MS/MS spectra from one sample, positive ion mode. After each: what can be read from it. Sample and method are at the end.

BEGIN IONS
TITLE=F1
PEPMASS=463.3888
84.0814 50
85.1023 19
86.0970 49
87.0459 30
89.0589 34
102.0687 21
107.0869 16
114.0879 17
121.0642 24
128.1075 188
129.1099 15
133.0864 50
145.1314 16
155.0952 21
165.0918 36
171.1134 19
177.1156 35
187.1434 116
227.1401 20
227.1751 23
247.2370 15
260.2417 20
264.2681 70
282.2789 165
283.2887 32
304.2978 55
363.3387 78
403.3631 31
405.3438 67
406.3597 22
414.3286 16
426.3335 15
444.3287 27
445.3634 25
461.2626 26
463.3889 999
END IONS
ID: Ion formula probably C28H51N2O3+. Confidence 0.59. tR 4.2 min.

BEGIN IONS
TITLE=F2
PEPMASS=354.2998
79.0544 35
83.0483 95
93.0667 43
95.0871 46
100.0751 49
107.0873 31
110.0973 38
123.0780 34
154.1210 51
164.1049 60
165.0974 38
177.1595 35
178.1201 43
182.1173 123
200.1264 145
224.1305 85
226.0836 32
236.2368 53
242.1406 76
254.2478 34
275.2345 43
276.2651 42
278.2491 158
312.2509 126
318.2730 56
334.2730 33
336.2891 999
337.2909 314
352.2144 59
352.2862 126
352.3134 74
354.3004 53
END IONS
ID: Losses from the precursor: H2O to 336.2891. Likely formula C21H39NO3 ([M+H]+, ion C21H40NO3+). Confidence 0.75. tR 4.1 min.

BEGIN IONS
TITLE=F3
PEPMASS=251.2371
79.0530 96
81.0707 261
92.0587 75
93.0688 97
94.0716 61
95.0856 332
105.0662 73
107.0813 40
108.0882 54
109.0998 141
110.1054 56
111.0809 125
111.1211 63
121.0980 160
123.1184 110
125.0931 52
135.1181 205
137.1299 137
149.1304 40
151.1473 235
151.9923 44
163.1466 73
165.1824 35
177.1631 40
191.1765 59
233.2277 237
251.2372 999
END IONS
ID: Ion formula C17H31O+; adduct and structure open. Another ion of the same compound would help confirm this. tR 4.2 min.

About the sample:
Sample origin: Homo sapiens
Mass spectrometer: maXis
Run details: material: feces (swab extract); extract: 90% ethanol; method: RP C18 LC-MS/MS positive, maXis qTOF
Dataset: AMG 500 antibiotics 09222016
Repository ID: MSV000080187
